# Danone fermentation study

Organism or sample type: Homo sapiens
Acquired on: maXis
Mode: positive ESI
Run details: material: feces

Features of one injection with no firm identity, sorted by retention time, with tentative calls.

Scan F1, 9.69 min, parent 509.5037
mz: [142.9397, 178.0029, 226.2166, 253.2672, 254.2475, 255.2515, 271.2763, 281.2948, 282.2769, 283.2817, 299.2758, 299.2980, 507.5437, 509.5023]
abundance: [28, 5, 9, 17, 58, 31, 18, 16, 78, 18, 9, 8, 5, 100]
The ion is C32H65N2O2+. A better scan would help confirm this.

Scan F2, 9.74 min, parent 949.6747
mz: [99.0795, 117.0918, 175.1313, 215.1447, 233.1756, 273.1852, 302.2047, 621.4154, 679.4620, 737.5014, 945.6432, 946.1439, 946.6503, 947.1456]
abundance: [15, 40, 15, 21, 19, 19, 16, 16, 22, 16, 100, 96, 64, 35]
Fragments with one fitting formula: 117.0918 C6H13O2+.

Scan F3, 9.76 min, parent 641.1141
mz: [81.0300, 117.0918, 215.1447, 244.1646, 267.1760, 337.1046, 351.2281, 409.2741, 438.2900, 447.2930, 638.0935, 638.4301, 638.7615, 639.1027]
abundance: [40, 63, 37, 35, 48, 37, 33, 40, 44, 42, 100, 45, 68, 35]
Ion formula probably C30H25O16+. A better scan would help confirm this. Some main peaks are unassigned, so the spectrum may be mixed.

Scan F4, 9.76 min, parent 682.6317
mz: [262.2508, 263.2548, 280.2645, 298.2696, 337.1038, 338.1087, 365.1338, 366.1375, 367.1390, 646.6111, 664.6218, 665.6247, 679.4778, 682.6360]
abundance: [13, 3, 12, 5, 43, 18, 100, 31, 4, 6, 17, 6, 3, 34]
The ion is C42H84NO5+.

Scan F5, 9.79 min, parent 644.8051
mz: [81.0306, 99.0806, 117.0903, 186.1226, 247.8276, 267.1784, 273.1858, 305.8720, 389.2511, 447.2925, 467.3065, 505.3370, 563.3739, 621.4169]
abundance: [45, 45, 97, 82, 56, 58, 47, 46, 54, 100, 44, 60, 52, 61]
Fragments with one fitting formula: 99.0806 C6H11O+.

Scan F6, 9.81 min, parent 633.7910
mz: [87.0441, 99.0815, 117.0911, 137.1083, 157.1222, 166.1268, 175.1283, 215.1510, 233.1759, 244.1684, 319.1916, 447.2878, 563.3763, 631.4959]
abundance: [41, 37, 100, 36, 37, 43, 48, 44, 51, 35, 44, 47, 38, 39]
Fragments with one fitting formula: 157.1222 C9H17O2+, 117.0911 C6H13O2+, 87.0441 C4H7O2+.

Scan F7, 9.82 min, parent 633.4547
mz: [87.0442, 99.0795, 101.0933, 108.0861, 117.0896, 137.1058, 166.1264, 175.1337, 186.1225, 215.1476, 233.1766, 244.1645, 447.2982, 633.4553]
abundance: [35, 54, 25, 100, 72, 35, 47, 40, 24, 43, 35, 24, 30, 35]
Fragments with one fitting formula: 87.0442 C4H7O2+.

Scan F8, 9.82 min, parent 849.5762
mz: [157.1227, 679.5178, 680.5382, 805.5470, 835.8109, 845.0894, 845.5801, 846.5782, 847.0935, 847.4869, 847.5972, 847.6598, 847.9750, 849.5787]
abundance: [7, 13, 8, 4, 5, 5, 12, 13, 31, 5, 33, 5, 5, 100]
Fragments with one fitting formula: 157.1227 C9H17O2+.

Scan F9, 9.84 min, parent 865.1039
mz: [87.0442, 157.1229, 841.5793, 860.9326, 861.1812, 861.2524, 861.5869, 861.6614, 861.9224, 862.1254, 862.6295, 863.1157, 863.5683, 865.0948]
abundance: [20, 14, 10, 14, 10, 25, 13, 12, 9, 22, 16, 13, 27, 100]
Fragments with one fitting formula: 157.1229 C9H17O2+, 87.0442 C4H7O2+.

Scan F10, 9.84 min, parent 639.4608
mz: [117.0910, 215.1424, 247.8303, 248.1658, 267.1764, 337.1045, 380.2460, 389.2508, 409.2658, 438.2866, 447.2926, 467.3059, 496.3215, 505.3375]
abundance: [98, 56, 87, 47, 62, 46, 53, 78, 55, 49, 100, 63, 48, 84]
Fragments with one fitting formula: 117.0910 C6H13O2+.

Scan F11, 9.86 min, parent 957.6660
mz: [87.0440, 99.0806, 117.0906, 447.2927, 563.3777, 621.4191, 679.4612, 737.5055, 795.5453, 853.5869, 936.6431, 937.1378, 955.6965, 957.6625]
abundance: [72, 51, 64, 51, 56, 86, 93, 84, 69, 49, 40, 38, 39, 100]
Fragments with one fitting formula: 99.0806 C6H11O+, 87.0440 C4H7O2+.

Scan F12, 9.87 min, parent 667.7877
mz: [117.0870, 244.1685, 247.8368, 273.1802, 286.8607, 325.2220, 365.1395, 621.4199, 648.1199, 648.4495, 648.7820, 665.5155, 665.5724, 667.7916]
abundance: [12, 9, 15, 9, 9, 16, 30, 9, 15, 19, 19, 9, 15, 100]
Reads as inorganic or metal-containing ion. A better scan would help confirm this.

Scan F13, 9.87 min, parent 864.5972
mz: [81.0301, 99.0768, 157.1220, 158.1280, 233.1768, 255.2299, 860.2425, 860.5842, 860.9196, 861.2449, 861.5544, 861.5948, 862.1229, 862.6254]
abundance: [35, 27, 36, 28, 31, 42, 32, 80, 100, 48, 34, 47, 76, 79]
Fragments with one fitting formula: 158.1280 C7H16N3O+.

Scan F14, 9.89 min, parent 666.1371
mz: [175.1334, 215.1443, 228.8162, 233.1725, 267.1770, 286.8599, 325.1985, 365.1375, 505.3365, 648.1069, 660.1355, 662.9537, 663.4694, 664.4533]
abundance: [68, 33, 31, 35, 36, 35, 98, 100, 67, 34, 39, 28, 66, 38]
Reads as inorganic or metal-containing ion. A better scan would help confirm this.

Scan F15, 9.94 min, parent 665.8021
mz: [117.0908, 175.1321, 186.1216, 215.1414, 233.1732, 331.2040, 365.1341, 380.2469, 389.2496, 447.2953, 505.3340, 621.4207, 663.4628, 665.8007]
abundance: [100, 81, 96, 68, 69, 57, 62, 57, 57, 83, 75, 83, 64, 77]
Reads as inorganic or metal-containing ion. A better scan would help confirm this.

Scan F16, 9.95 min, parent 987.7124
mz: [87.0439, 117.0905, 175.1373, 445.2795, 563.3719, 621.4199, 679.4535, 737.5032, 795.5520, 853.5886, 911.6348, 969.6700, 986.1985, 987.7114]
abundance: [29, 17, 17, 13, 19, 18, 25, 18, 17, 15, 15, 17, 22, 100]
Fragments with one fitting formula: 87.0439 C4H7O2+.

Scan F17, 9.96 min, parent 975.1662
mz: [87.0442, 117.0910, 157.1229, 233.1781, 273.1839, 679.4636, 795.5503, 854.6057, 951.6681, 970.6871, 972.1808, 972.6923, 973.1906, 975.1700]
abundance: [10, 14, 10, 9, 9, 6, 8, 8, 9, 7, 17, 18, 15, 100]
Fragments with one fitting formula: 157.1229 C9H17O2+, 117.0910 C6H13O2+, 87.0442 C4H7O2+.

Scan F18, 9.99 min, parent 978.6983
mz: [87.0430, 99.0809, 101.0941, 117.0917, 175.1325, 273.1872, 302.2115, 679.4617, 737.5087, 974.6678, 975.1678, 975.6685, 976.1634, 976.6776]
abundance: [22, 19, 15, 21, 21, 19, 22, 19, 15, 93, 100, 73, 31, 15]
Fragments with one fitting formula: 117.0917 C6H13O2+, 99.0809 C6H11O+, 87.0430 C4H7O2+.

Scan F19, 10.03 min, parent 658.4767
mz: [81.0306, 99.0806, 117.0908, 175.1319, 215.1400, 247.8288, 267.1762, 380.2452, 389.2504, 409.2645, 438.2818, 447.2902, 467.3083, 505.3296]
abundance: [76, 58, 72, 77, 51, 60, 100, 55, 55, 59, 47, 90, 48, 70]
Fragments with one fitting formula: 99.0806 C6H11O+.

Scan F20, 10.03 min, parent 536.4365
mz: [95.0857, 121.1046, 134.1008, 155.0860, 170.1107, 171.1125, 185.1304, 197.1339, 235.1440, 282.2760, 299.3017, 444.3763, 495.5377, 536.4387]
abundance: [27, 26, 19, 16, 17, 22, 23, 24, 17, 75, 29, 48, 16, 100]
Fragments with one fitting formula: 155.0860 C12H11+, 95.0857 C7H11+.

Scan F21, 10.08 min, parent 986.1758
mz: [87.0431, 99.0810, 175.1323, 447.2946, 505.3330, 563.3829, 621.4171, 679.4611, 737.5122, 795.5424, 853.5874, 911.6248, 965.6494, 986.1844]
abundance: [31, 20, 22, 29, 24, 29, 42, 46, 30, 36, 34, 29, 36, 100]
Fragments with one fitting formula: 99.0810 C6H11O+, 87.0431 C4H7O2+.

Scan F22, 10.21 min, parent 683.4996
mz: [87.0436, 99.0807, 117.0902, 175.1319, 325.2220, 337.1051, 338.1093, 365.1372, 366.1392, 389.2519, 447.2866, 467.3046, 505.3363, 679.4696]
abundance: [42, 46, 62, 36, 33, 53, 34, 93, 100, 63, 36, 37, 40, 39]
Fragments with one fitting formula: 99.0807 C6H11O+, 87.0436 C4H7O2+.

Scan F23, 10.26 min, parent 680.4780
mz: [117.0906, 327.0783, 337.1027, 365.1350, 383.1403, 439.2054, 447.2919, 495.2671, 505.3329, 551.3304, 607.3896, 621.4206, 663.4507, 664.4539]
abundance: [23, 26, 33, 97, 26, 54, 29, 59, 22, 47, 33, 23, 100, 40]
Ion formula probably C42H67NO4P+. A better scan would help confirm this.

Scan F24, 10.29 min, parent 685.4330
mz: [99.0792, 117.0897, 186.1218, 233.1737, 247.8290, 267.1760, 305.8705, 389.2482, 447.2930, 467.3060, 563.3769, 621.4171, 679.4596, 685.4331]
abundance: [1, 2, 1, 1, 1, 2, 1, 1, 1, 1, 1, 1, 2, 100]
Ion formula probably C42H63NaO4P+. Another ion of the same compound would help confirm this.

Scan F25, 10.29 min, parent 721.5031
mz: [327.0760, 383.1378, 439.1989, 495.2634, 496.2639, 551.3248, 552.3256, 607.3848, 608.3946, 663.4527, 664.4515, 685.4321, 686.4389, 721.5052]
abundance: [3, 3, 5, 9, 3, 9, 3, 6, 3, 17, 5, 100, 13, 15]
Ion formula probably C44H70N2O4P+. Another ion of the same compound would help confirm this. Some main peaks are unassigned, so the spectrum may be mixed.

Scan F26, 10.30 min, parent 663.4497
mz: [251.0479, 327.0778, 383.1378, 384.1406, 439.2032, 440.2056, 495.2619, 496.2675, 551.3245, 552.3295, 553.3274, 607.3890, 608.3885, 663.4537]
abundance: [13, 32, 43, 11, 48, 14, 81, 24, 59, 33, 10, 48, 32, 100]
The ion is C42H64O4P+.

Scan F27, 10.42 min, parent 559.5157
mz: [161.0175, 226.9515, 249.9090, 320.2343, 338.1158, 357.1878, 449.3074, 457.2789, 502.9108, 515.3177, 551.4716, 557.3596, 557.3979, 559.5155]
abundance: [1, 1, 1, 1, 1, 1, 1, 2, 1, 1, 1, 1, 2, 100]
The ion is C34H68N2NaO2+. Another ion of the same compound would help confirm this.

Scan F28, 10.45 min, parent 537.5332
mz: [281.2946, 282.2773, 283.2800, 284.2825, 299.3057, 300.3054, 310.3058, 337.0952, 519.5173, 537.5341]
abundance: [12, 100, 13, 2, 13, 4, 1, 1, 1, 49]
Tentatively N-[2-(hexadecanoylamino)ethyl]hexadecanamide, CCCCCCCCCCCCCCCC(=O)NCCNC(=O)CCCCCCCCCCCCCCC or a related isomer (C34H68N2O2, [M+H]+).
Possible structures for C34H68N2O2 [M+H]+ (probability): N-[2-(hexadecanoylamino)ethyl]hexadecanamide, CCCCCCCCCCCCCCCC(=O)NCCNC(=O)CCCCCCCCCCCCCCC (68%); not listed (32%)
Annotated peaks: 281.2946: C18H37N2+; 282.2773: C18H36NO+; 299.3057: C18H39N2O+; 537.5341: precursor

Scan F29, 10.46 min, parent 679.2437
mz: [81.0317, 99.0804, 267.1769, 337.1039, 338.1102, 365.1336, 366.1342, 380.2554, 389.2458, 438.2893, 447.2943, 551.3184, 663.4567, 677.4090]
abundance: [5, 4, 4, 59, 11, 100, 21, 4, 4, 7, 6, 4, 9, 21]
Ion formula probably C35H35N8O5S+. A better scan would help confirm this.
Possible structures for C35H34N8O5S [M+H]+ (probability): [C-]#[N+]C(=Cc1cc2c(s1)-c1ccc(N(C)CCOC(=O)NCc3ccc(COc4nc(N)nc5nc[nH]c45)cc3)cc1C2(C)C)C(=O)OC (13%); COC(=O)C(C#N)=Cc1cc2c(s1)-c1ccc(N(C)CCOC(=O)NCc3ccc(COc4nc(N)nc5nc[nH]c45)cc3)cc1C2(C)C (8%); not listed (79%)
Annotated peaks: 99.0804: C6H11O+
